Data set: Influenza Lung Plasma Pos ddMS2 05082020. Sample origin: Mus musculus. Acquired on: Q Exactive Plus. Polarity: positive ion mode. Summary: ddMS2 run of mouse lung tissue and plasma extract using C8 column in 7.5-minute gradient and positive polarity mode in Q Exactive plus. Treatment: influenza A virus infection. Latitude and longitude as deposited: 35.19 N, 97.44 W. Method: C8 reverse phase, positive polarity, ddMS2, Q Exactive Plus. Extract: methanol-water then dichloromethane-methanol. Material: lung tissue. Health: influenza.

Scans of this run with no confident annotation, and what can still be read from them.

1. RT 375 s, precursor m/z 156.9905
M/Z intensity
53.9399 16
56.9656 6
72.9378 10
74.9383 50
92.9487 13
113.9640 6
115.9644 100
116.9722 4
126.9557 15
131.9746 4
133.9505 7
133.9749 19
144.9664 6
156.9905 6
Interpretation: Likely inorganic or metal-containing ion.

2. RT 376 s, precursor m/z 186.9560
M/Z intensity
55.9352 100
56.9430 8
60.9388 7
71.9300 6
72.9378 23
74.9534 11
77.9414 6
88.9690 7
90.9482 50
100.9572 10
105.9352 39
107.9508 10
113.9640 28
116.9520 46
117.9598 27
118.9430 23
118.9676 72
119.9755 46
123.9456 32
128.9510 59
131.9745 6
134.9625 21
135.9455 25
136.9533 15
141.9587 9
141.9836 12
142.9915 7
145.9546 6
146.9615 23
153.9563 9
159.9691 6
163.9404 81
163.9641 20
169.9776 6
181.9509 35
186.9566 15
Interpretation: Likely inorganic or metal-containing ion.

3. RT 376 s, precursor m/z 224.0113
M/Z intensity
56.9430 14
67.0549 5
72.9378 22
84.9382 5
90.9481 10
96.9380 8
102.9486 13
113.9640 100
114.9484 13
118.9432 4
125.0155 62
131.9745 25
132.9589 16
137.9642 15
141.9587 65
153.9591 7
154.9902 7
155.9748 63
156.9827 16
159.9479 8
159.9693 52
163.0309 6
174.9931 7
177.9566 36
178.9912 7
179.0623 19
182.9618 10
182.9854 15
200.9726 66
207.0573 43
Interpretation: Likely inorganic or metal-containing ion.

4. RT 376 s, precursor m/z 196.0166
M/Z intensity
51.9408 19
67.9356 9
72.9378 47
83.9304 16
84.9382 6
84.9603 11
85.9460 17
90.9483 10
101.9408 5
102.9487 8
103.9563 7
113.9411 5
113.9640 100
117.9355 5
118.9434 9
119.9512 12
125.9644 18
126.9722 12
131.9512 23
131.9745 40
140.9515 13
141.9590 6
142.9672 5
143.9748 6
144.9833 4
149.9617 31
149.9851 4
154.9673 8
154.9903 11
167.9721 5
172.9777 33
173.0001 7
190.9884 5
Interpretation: Likely inorganic or metal-containing ion.

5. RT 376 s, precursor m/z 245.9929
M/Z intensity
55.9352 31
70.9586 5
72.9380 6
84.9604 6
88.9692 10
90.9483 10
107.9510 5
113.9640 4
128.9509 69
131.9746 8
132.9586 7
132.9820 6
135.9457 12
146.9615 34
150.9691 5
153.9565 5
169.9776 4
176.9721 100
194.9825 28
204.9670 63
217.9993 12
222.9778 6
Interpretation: Likely inorganic or metal-containing ion.

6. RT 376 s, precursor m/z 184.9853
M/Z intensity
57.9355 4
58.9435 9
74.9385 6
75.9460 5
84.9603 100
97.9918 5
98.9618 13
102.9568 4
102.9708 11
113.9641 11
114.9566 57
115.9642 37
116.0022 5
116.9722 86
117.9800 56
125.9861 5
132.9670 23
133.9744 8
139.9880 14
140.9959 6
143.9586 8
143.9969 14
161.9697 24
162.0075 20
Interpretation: Likely inorganic or metal-containing ion.

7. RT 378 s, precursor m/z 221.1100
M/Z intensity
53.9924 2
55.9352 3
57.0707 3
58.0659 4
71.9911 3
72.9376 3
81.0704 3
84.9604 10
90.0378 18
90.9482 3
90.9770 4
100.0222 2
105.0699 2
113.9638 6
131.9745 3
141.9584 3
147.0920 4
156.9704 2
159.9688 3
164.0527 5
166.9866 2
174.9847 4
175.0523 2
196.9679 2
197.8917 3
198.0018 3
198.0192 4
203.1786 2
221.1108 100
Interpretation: [M+H]+ of C12H16N2S, probably Xylazine, Cc1cccc(C)c1NC1=NCCCS1.

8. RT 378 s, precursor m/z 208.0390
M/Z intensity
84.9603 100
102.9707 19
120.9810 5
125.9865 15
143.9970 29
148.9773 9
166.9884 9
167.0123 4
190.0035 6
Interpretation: Likely inorganic or metal-containing ion.

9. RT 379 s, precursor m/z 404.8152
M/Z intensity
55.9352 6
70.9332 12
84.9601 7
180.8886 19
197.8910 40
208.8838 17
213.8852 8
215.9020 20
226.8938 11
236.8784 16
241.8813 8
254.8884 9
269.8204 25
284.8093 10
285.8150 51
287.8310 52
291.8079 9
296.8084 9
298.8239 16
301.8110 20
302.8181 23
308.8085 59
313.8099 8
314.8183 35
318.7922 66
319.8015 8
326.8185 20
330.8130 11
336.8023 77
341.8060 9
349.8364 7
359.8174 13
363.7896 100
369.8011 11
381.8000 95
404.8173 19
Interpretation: Likely inorganic or metal-containing ion.

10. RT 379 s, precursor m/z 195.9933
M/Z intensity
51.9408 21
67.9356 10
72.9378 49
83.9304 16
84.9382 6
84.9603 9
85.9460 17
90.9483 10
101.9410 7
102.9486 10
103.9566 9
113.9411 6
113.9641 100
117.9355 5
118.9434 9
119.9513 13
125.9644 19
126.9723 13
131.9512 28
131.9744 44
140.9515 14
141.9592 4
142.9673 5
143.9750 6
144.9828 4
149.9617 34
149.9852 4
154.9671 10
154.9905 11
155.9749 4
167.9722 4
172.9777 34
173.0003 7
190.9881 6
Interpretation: Likely inorganic or metal-containing ion.

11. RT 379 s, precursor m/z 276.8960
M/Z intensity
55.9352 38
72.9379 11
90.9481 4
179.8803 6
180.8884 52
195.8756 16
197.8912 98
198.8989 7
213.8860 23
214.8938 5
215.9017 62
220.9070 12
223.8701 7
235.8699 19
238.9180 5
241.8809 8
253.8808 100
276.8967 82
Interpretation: Likely inorganic or metal-containing ion.

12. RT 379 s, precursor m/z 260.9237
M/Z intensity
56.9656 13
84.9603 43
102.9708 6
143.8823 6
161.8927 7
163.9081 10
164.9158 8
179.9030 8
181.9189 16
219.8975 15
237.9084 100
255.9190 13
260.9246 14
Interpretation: Likely inorganic or metal-containing ion.

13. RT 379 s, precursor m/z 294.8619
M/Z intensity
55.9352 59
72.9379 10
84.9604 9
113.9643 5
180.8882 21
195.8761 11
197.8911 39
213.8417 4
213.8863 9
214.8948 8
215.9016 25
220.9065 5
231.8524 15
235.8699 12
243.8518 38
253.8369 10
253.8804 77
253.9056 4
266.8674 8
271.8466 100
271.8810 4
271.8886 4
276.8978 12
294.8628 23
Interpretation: Likely inorganic or metal-containing ion.

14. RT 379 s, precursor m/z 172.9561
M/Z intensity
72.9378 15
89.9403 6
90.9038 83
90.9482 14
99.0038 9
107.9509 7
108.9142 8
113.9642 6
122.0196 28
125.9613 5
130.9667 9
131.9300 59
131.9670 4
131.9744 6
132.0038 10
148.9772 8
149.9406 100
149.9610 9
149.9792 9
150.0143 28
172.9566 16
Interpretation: Likely inorganic or metal-containing ion.

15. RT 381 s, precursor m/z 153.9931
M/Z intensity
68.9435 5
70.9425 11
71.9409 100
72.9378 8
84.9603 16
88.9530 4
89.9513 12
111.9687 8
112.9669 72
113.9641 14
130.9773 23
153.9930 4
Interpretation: Likely inorganic or metal-containing ion.

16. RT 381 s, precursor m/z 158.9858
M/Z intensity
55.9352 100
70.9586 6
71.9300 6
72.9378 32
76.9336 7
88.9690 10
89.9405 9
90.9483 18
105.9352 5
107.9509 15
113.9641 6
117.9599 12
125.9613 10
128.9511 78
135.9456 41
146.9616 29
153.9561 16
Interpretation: Likely inorganic or metal-containing ion.
